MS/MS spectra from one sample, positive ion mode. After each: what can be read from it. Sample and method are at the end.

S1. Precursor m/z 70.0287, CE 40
strong (>30%): 70.029 [precursor]
weak (<5%): 53.996 53.002 [C3HO+]
Annotation?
Best ion formula, uncertain: C3H4NO+. A better scan would help confirm this. Retention 9.3 min.

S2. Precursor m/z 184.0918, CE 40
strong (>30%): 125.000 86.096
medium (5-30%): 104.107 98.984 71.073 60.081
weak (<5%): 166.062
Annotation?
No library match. Formula: undetermined. The spectrum may be mixed. Retention 9.3 min.

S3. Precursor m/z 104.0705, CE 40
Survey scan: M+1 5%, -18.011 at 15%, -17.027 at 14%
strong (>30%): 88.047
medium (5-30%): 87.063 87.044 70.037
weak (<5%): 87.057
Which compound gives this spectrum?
Composition C4H10NO2+; not identified further. Some main peaks are unassigned, so the spectrum may be mixed. Retention 9.3 min.

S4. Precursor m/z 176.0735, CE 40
strong (>30%): 134.045 116.034 88.039 [C3H6NO2+] 74.024 [C2H4NO2+]
medium (5-30%): 158.045 130.050 70.029 [C3H4NO+]
weak (<5%): 99.008 60.044
Which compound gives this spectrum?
Best ion formula, uncertain: C7H14NO2S+. This ion alone may not settle the call. The spectrum may be mixed. Retention 9.3 min.

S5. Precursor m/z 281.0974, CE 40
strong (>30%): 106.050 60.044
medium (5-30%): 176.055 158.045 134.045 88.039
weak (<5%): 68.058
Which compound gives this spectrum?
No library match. Ranked ion formulas (unconfirmed): C9H17N2O8+ (score 0.81, explains 91%). Under C9H17N2O8+: fragments: 176.055 C6H10NO5+, 158.045 C6H8NO4+, 134.045 C4H8NO4+, 106.050 C3H8NO3+, 88.039 C3H6NO2+, 60.044 C2H6NO+. Retention 9.3 min.

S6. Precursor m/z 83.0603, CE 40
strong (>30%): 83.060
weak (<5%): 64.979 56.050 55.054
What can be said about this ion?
C4H7N2+; most likely C4H6N2 as [M+H]+. No structure assigned. Retention 9.3 min.

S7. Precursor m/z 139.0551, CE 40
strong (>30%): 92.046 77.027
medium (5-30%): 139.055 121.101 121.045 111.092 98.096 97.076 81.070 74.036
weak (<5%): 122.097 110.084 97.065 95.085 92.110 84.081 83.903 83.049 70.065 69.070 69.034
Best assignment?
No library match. Formula: undetermined. Retention 9.3 min.

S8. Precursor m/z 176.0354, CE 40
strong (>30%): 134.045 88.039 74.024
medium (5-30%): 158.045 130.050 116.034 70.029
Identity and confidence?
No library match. Formula: undetermined. By mass alone: 70.029 C3H4NO+. The spectrum may be mixed. Retention 9.3 min.

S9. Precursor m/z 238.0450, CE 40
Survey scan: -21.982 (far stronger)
strong (>30%): 195.003 [C3H9NaO6P+]
medium (5-30%): 238.045 [precursor] 176.992 [C3H7NaO5P+]
What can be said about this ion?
Tentatively glycerol-3-phosphoethanolamine, NCCOP(=O)(O)OCC(O)CO (C5H14NO6P, [M+Na]+). Class: Glycerophospholipids. Retention 9.3 min.
Chance of each structure for C5H14NO6P [M+Na]+: glycerol-3-phosphoethanolamine, NCCOP(=O)(O)OCC(O)CO, p=0.61; other, p=0.39

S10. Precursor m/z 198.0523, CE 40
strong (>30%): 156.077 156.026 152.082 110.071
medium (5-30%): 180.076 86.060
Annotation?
Best ion formula, uncertain: C5H13NO5P+. This ion alone may not settle the call. The spectrum may be mixed. Retention 9.3 min.

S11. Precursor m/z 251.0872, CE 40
strong (>30%): 176.961 176.055 [C6H10NO5+] 158.045 [C6H8NO4+] 134.045 [C4H8NO4+] 98.984 88.039 [C3H6NO2+]
medium (5-30%): 233.036 153.069 152.062 149.023 130.050 [C5H8NO3+] 116.034 [C4H6NO3+] 95.049 [C6H7O+] 76.039 [C2H6NO2+] 74.024 [C2H4NO2+] 70.029 [C3H4NO+] 59.049 [C3H7O+]
weak (<5%): 209.858 178.098 176.864 175.015 174.992 105.045 77.039 [C6H5+] 73.902
Annotation?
Best ion formula, uncertain: C8H15N2O7+. Class: Carboxylic acids and derivatives. Retention 9.3 min.

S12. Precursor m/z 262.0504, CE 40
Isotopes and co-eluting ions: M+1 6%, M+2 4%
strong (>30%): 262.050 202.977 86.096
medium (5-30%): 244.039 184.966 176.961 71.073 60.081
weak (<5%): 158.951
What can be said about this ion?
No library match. Ranked ion formulas (unconfirmed): C8H17KNO4S+ (score 0.31, explains 97%); C6H17NO6PS+ (score 0.29, explains 97%); C11H13NNaO3S+ (score 0.29, explains 97%). Losses from the precursor: C3H9N to 202.977. By mass alone: 60.081 C3H10N+. Retention 9.3 min.

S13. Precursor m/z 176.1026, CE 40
strong (>30%): 134.045 116.034 [C4H6NO3+] 88.039 [C3H6NO2+] 74.024 [C2H4NO2+]
medium (5-30%): 158.045 130.050 [C5H8NO3+] 70.029 [C3H4NO+]
weak (<5%): 151.104 60.045
What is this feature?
C6H14N3O3+; most likely C6H13N3O3 as [M+H]+. No structure assigned. The spectrum may be mixed. Retention 9.3 min.
Chance of each structure for C6H13N3O3 [M+H]+: 5-Guanidino-2-hydroxypentanoic acid, N=C(N)NCCCC(O)C(=O)O, p=0.41; other, p=0.59

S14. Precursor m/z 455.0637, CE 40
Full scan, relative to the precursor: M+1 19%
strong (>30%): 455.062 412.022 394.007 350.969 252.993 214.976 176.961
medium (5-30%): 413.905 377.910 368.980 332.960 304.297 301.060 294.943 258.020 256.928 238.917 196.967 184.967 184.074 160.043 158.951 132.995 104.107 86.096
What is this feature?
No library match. Formula: undetermined. By mass alone: 104.107 C5H14NO+, 86.096 C5H12N+. Retention 9.3 min.

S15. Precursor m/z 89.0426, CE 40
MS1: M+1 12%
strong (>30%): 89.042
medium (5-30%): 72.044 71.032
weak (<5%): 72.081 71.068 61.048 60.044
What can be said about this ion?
Composition C3H6NO2+; not identified further. The selected precursor is its M+1 isotope peak. Retention 9.3 min.

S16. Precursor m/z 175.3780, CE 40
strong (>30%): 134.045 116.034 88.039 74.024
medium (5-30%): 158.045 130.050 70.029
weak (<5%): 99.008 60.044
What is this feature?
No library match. Formula: undetermined. Retention 9.3 min.

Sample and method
Mass spectrometer: Thermo Q Exactive HF-X Orbitrap
Run type: pooled QC
Method: data-dependent MS/MS, positive mode
Sample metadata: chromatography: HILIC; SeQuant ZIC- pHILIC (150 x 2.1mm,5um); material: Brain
Study: Balancing brain metabolic states during sickness and recovery sleep
Repository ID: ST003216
